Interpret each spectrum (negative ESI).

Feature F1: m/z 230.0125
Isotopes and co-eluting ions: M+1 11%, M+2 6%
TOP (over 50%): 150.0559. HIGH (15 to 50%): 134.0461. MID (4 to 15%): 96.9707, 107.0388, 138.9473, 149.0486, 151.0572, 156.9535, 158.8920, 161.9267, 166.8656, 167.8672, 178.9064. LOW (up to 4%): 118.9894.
[M-H]- of C8H9NO5S; a weak lead is Paracetamol sulfate, CC(=O)Nc1ccc(OS(=O)(=O)O)cc1 or something close to it. A better scan would help confirm this. Estimated probability 0.62. RT = 221 s Collision energy 15.
Candidates for C8H9NO5S [M-H]-, with the chance of each: Paracetamol sulfate, CC(=O)Nc1ccc(OS(=O)(=O)O)cc1, p=0.39; other, p=0.61

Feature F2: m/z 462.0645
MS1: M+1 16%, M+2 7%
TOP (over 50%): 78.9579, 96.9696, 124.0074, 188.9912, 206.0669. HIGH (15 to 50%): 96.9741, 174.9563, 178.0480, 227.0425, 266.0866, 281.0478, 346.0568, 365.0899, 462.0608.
Main product ions: 178.0480 C4H8N3O5-, 174.9563 C3N2O5P-, 96.9696 H2O4P-. [M-H]- of C14H18N5O11P, probably N(6)-(1,2-dicarboxyethyl)-AMP, O=C(O)CC(Nc1ncnc2c1ncn2C1OC(COP(=O)(O)O)C(O)C1O)C(=O)O. Estimated probability 0.83. RT = 221 s Collision energy 15.
Candidates for C14H18N5O11P [M-H]-, with the chance of each: N(6)-(1,2-dicarboxyethyl)-AMP, O=C(O)CC(Nc1ncnc2c1ncn2C1OC(COP(=O)(O)O)C(O)C1O)C(=O)O, p=0.83; other, p=0.17

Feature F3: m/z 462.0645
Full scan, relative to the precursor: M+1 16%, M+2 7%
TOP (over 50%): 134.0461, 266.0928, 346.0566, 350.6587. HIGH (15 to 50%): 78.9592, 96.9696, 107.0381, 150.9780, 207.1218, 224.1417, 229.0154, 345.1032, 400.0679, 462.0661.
[M-H]- of C14H18N5O11P, probably N(6)-(1,2-dicarboxyethyl)-AMP, O=C(O)CC(Nc1ncnc2c1ncn2C1OC(COP(=O)(O)O)C(O)C1O)C(=O)O. RT = 222 s Collision energy 15.

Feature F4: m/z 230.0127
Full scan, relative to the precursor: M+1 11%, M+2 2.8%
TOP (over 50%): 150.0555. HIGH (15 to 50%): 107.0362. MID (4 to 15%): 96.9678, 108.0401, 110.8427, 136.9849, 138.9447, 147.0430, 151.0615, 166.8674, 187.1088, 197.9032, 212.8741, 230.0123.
[M-H]- of C8H9NO5S; a weak lead is Paracetamol sulfate, CC(=O)Nc1ccc(OS(=O)(=O)O)cc1 or something close to it. A better scan would help confirm this. Estimated probability 0.52. RT = 224 s Collision energy 15.
Candidates for C8H9NO5S [M-H]-, with the chance of each: Paracetamol sulfate, CC(=O)Nc1ccc(OS(=O)(=O)O)cc1, p=0.36; other, p=0.64

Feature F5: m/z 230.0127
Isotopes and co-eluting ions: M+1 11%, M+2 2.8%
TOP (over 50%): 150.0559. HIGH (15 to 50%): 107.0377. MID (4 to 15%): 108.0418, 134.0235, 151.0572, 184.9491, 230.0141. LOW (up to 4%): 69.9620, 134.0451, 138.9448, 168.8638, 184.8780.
[M-H]- of C8H9NO5S, probably Paracetamol sulfate, CC(=O)Nc1ccc(OS(=O)(=O)O)cc1. Estimated probability 0.90. RT = 224 s Collision energy 15.
Candidates for C8H9NO5S [M-H]-, with the chance of each: Paracetamol sulfate, CC(=O)Nc1ccc(OS(=O)(=O)O)cc1, p=0.90; other, p=0.10

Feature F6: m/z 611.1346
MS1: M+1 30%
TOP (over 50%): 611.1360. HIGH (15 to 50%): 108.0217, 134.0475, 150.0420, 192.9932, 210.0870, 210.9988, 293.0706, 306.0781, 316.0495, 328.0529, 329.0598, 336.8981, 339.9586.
Ion C20H24N10O11P-, likely [M-H]- of C20H25N10O11P; structure open. Estimated probability 0.74. RT = 225 s Collision energy 15.
Candidates for C20H25N10O11P [M-H]-, with the chance of each: Nc1nc2c(ncn2C2OC(CO)C(O)C2OP(=O)(O)OCC2OC(n3cnc4c(N)ncnc43)C(O)C2O)c(=O)[nH]1, p=0.20; Nc1nc2c(ncn2C2OC(CO)C(OP(=O)(O)OCC3OC(n4cnc5c(N)ncnc54)C(O)C3O)C2O)c(=O)[nH]1, p=0.12; Nc1nc2c(ncn2C2OC(COP(=O)(O)OC3C(CO)OC(n4cnc5c(N)ncnc54)C3O)C(O)C2O)c(=O)[nH]1, p=0.08; NC1=NC(=O)C2N=CN(C3OC(CO)C(O)C3OP(=O)(O)OCC3OC(n4cnc5c(N)ncnc54)C(O)C3O)C2=N1, p=0.04; other, p=0.56

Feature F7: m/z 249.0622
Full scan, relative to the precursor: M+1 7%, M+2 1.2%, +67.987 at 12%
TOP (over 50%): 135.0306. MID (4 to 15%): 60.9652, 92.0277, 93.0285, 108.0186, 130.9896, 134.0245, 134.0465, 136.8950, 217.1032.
Tentative composition C10H9N4O4-. Estimated probability 0.65. RT = 225 s Collision energy 15.
Candidates for C10H10N4O4 [M-H]-, with the chance of each: O=c1[nH]cnc2c1ncn2C1OC(CO)C2OC21, p=0.10; other, p=0.90

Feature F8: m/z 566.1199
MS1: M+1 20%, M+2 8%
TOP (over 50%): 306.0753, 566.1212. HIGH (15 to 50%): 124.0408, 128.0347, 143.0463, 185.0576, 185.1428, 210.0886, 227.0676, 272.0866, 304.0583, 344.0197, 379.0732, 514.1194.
No annotation. RT = 226 s Collision energy 15.

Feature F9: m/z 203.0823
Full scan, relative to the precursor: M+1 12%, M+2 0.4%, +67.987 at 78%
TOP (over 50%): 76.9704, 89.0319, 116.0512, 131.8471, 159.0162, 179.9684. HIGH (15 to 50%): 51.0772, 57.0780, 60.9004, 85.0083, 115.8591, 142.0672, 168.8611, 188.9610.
Assigned ions: 142.0672 C10H8N-, 116.0512 C8H6N-. Tentative composition C11H11N2O2-. Much of the strong signal is not assigned to this ion. RT = 227 s Collision energy 15.

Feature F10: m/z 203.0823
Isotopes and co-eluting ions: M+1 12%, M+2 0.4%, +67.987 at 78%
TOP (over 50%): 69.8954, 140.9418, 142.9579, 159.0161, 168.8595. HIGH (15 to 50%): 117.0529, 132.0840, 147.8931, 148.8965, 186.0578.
Tentative composition C11H11N2O2-. A better scan would help confirm this. Much of the strong signal is not assigned to this ion. RT = 227 s Collision energy 15.

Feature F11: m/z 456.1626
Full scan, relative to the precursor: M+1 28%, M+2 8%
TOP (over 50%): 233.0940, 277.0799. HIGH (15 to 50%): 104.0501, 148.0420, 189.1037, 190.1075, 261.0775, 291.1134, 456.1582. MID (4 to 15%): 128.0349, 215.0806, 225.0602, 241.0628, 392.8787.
Tentatively 5,10-Methylenetetrahydrofolate, Nc1nc2c(c(=O)[nH]1)N1CN(c3ccc(C(=O)NC(CCC(=O)O)C(=O)O)cc3)CC1CN2 (C20H23N7O6, [M-H]-). Estimated probability 0.67. RT = 228 s Collision energy 15.
Candidates for C20H23N7O6 [M-H]-, with the chance of each: 5,10-Methylenetetrahydrofolate, Nc1nc2c(c(=O)[nH]1)N1CN(c3ccc(C(=O)NC(CCC(=O)O)C(=O)O)cc3)CC1CN2, p=0.67; Nc1nc(N)c2c(n1)NC(=O)C(CNc1ccc(C(=O)NC(CCC(=O)O)C(=O)O)cc1)C2, p=0.07; 5-Methyldihydrofolic acid, CN1C(CNc2ccc(C(=O)NC(CCC(=O)O)C(=O)O)cc2)=CNc2[nH]c(N)nc(=O)c21, p=0.07; Nc1nc2c(c(=O)[nH]1)N=C(CCNc1ccc(C(=O)NC(CCC(=O)O)C(=O)O)cc1)CN2, p=0.04; other, p=0.15

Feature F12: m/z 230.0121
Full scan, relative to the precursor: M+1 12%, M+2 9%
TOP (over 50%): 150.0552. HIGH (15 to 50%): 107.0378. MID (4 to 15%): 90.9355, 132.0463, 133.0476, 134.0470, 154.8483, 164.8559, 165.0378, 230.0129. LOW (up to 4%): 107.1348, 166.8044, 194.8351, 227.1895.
[M-H]- of C8H9NO5S; a weak lead is Paracetamol sulfate, CC(=O)Nc1ccc(OS(=O)(=O)O)cc1 or something close to it. Estimated probability 0.56. RT = 229 s Collision energy 15.
Candidates for C8H9NO5S [M-H]-, with the chance of each: Paracetamol sulfate, CC(=O)Nc1ccc(OS(=O)(=O)O)cc1, p=0.44; other, p=0.56

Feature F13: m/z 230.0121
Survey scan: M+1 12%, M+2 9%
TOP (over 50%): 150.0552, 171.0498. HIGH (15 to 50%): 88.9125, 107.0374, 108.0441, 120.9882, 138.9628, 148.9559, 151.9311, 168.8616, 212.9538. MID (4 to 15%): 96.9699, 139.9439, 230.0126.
Peaks explained: 150.0552 C8H8NO2-, 148.9559 C3HO5S-. [M-H]- of C8H9NO5S; a weak lead is Paracetamol sulfate, CC(=O)Nc1ccc(OS(=O)(=O)O)cc1 or something close to it. Much of the strong signal is not assigned to this ion. RT = 229 s Collision energy 15.

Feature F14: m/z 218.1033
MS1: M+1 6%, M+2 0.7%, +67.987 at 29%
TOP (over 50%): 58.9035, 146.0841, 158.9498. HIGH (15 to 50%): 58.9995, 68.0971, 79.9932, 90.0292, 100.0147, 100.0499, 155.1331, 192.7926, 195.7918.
Ion formula C9H16NO5-; adduct and structure open. A better scan would help confirm this. Much of the strong signal is not assigned to this ion. RT = 231 s Collision energy 15.

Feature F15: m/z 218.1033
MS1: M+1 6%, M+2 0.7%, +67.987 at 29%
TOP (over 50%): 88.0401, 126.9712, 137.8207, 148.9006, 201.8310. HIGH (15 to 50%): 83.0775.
Tentative composition C9H16NO5-. Much of the strong signal is not assigned to this ion. RT = 231 s Collision energy 15.

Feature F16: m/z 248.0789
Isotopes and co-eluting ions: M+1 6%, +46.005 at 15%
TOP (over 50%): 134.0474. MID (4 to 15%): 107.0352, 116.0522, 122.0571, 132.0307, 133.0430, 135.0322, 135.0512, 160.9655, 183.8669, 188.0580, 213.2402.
Peaks explained: 188.0580 C8H6N5O-, 135.0322 C5H3N4O-, 134.0474 C5H4N5-. Ion C10H10N5O3-, likely [M-H]- of C10H11N5O3; structure open. Estimated probability 0.79. RT = 231 s Collision energy 15.
Candidates for C10H11N5O3 [M-H]-, with the chance of each: Nc1ncnc2c1ncn2C1OC(CO)C2OC21, p=0.10; Nc1ncnc2c1ncn2C1OC(CO)=CC1O, p=0.03; 2-(6-aminopurin-9-yl)-5-methylideneoxolane-3,4-diol, C=C1OC(n2cnc3c(N)ncnc32)C(O)C1O, p=0.03; other, p=0.84

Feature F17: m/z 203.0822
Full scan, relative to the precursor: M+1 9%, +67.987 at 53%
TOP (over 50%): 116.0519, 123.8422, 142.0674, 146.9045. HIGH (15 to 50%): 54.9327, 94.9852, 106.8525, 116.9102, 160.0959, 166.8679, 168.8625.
Ion C11H11N2O2-, likely [M-H]- of C11H12N2O2; structure open. Much of the strong signal is not assigned to this ion. RT = 232 s Collision energy 15.

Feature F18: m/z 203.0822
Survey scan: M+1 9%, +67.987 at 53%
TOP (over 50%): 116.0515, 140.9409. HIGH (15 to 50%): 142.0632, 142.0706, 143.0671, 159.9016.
Ion C11H11N2O2-, likely [M-H]- of C11H12N2O2; structure open. Much of the strong signal is not assigned to this ion. RT = 232 s Collision energy 15.

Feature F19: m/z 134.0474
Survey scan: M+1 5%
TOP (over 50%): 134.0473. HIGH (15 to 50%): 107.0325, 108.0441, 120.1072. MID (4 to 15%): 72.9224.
Ion C5H4N5-, likely [M-H]- of C5H5N5; structure open. RT = 234 s Collision energy 15.

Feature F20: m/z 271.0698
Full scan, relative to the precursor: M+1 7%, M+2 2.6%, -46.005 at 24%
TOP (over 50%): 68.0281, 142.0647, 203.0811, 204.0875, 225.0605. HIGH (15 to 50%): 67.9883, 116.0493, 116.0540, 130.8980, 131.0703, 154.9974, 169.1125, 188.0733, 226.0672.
Ion formula C12H12N2NaO4-; adduct and structure open. This ion alone may not settle the call. RT = 235 s Collision energy 15.

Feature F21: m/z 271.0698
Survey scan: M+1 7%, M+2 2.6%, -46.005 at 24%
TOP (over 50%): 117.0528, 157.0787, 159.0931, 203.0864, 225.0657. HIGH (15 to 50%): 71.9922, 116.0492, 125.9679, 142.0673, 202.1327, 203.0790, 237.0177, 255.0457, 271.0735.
Tentative composition C12H12N2NaO4-. This ion alone may not settle the call. RT = 235 s Collision energy 15.

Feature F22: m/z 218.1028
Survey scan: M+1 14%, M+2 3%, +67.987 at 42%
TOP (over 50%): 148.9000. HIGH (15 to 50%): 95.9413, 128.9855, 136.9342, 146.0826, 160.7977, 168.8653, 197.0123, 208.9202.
Tentative composition C9H16NO5-. Much of the strong signal is not assigned to this ion. RT = 236 s Collision energy 15.

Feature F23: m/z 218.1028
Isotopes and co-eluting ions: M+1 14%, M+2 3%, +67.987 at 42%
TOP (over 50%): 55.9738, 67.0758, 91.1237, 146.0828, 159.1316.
Ion C9H16NO5-, likely [M-H]- of C9H17NO5; structure open. Much of the strong signal is not assigned to this ion. RT = 236 s Collision energy 15.

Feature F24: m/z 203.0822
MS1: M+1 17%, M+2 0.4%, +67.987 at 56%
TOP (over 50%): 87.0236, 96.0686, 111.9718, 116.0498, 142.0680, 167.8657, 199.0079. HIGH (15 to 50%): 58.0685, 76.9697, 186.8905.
Tentative composition C11H11N2O2-. Much of the strong signal is not assigned to this ion. RT = 237 s Collision energy 15.

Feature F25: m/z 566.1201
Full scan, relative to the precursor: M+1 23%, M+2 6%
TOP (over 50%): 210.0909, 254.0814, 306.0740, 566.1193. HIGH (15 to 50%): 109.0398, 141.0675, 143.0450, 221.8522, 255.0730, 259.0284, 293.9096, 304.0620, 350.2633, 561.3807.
Not annotated. RT = 239 s Collision energy 15.

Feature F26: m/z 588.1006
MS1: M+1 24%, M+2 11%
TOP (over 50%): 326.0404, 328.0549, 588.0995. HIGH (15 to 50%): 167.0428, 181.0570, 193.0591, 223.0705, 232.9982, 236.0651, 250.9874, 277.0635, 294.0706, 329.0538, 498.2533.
Ranked ion formulas (unconfirmed): C20H30NO15S2- (score 0.10, explains 93%). RT = 240 s Collision energy 15.

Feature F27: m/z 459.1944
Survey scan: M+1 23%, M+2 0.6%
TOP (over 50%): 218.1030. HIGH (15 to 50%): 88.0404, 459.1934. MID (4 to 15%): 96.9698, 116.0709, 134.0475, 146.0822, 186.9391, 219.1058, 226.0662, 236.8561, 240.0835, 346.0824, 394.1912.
No confident match or formula. RT = 242 s Collision energy 15.

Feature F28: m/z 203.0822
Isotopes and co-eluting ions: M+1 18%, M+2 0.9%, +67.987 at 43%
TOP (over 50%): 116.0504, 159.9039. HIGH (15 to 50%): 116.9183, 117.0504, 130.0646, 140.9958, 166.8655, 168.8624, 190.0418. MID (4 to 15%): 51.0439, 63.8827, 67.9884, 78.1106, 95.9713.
Tentative composition C11H11N2O2-. Much of the strong signal is not assigned to this ion. RT = 242 s Collision energy 15.

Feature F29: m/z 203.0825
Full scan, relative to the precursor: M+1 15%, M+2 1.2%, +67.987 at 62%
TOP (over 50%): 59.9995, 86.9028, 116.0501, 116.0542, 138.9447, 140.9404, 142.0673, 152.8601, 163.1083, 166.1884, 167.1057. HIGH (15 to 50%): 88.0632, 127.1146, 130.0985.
Ion formula C11H11N2O2-; adduct and structure open. A better scan would help confirm this. Much of the strong signal is not assigned to this ion. RT = 247 s Collision energy 15.

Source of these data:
MS platform: Waters SYNAPT G2-S
